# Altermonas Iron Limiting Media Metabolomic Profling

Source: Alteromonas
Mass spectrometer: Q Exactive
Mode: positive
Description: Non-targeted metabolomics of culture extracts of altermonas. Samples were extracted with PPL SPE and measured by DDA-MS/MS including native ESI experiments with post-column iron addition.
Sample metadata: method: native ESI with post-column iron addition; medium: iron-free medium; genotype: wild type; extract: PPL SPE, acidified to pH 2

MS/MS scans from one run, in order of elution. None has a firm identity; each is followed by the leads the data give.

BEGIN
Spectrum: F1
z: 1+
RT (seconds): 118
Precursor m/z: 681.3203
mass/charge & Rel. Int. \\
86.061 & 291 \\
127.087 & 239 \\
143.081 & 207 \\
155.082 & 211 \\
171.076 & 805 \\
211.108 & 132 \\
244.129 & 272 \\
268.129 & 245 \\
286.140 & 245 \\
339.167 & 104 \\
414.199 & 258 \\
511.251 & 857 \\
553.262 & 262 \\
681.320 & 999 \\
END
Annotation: Likely formula C29H44N8O11 ([M+H]+, ion C29H45N8O11+). Confidence 0.86.
Peak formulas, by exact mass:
  m/z 681.320 precursor
  m/z 268.129 C12H18N3O4+
  m/z 244.129 C10H18N3O4+
  m/z 211.108 C10H15N2O3+
  m/z 171.076 C7H11N2O3+
  m/z 155.082 C7H11N2O2+
  m/z 143.081 C6H11N2O2+
  m/z 127.087 C6H11N2O+
  m/z 86.061 C4H8NO+

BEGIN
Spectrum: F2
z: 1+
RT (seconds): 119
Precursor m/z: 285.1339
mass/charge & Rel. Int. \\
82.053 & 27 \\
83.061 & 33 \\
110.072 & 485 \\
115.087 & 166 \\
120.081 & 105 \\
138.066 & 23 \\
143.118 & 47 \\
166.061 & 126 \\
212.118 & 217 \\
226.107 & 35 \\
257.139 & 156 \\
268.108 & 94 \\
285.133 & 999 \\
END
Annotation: Tentatively CYCLO(-HIS-PHE), O=C1NC(Cc2cnc[nH]2)C(=O)NC1Cc1ccccc1 or a related isomer (C15H16N4O2, [M+H]+). Class: Carboxylic acids and derivatives. Confidence 0.70.
Peak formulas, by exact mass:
  m/z 285.133 precursor
  m/z 268.108 C15H14N3O2+
  m/z 257.139 C14H17N4O+
  m/z 212.118 C13H14N3+
  m/z 166.061 C7H8N3O2+
  m/z 138.066 C6H8N3O+
  m/z 120.081 C8H10N+
  m/z 115.087 C5H11N2O+
  m/z 110.072 C5H8N3+
  m/z 83.061 C4H7N2+
Ranked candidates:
  CYCLO(-HIS-PHE), O=C1NC(Cc2cnc[nH]2)C(=O)NC1Cc1ccccc1 as [M+H]+ (0.70)
  Phe-his, NC(Cc1ccccc1)C(=O)NC(Cc1cnc[nH]1)C(=O)O as [M+H-H2O]+ (0.09)
  not listed (0.21)

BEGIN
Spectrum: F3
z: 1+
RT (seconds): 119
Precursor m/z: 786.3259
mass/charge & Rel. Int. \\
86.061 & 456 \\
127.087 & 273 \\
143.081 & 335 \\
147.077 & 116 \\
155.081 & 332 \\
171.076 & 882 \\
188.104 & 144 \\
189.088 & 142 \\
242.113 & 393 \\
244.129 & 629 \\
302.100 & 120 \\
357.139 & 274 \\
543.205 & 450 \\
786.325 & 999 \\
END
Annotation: Best ion formula, uncertain: C34H49N7NaO13+. This ion alone may not settle the call. Confidence 0.61.
Peak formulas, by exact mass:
  m/z 786.325 precursor
  m/z 171.076 C7H11N2O3+
  m/z 155.081 C7H11N2O2+
  m/z 147.077 C5H11N2O3+
  m/z 143.081 C6H11N2O2+
  m/z 127.087 C6H11N2O+
  m/z 86.061 C4H8NO+
